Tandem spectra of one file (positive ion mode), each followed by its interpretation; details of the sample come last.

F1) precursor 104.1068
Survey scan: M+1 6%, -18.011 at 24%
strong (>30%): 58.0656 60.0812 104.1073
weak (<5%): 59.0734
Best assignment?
Tentatively Choline, C[N+](C)(C)CCO or a related isomer (C5H14NO, [M]+). Estimated probability 0.62. It comes off at 4.9 min. CE 53.
Fragment ions: 58.0656 C3H8N+ (C2H6O lost) | 60.0812 C3H10N+ (C2H4O lost) | 104.1073 precursor
Candidates for C5H14NO [M]+, with the chance of each: Choline, C[N+](C)(C)CCO (0.47) | none of these (0.53)

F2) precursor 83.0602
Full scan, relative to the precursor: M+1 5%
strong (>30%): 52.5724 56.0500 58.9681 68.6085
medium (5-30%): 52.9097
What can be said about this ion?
Ion C4H7N2+, likely [M+H]+ of C4H6N2; structure open. Some main peaks are unassigned, so the spectrum may be mixed. It comes off at 4.8 min. CE 53.

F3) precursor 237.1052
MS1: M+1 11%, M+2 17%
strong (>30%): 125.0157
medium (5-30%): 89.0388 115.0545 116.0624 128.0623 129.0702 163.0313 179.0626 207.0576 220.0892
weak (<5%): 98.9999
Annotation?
The ion is C12H17N2OS+. This scan alone may not settle the call. It comes off at 4.8 min. CE 53.

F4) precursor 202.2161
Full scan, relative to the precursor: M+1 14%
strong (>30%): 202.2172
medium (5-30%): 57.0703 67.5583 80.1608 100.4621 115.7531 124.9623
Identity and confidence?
The ion is C12H28NO+. This scan alone may not settle the call. It comes off at 4.8 min. CE 53.

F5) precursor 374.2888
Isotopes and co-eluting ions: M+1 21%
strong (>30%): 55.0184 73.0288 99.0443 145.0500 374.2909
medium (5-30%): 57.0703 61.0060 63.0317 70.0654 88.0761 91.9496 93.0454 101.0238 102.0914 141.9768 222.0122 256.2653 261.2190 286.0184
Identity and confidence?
Unknown. It comes off at 4.7 min. CE 53.

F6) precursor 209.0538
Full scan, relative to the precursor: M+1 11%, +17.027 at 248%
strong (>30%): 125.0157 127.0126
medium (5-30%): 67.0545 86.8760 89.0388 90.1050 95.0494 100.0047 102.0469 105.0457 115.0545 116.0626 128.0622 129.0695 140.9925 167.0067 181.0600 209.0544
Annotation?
The ion is C12H12ClO+. The selected precursor is its M+2 isotope peak. Estimated probability 0.94. It comes off at 4.8 min. CE 53.

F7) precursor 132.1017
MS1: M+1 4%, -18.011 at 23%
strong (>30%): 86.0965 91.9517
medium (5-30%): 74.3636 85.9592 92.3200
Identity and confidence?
The ion is C6H14NO2+. May be an in-source fragment. Estimated probability 1.00. It comes off at 4.8 min. CE 53.
Fragment ions: 86.0965 C5H12N+ (CH2O2 lost)

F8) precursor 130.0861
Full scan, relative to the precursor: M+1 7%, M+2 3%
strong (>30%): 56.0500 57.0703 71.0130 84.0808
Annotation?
Ion C6H12NO2+, likely [M+H]+ of C6H11NO2; structure open. Estimated probability 0.77. It comes off at 4.8 min. CE 53.
Fragment ions: 56.0500 C3H6N+ (C3H6O2 lost) | 57.0703 C4H9+ (C2H3NO2 lost) | 71.0130 C3H3O2+ (C3H9N lost) | 84.0808 C5H10N+ (CH2O2 lost)
Candidates, with the chance of each: Pipecolic acid, O=C(O)C1CCCCN1 as [M+H]+ (0.47) | 2-amino-6-hydroxyhexanoic acid, NC(CCCCO)C(=O)O as [M+H-H2O]+ (0.07) | none of these (0.46)

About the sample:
Sample origin: Rattus norvegicus
Acquired on: Thermo Q Exactive Orbitrap
Study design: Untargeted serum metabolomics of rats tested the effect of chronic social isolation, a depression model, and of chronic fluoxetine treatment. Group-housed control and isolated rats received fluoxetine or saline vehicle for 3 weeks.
This injection: health: control (group housed); material: serum; treatment: vehicle (saline); time: 3 weeks treatment; group: Control
Title: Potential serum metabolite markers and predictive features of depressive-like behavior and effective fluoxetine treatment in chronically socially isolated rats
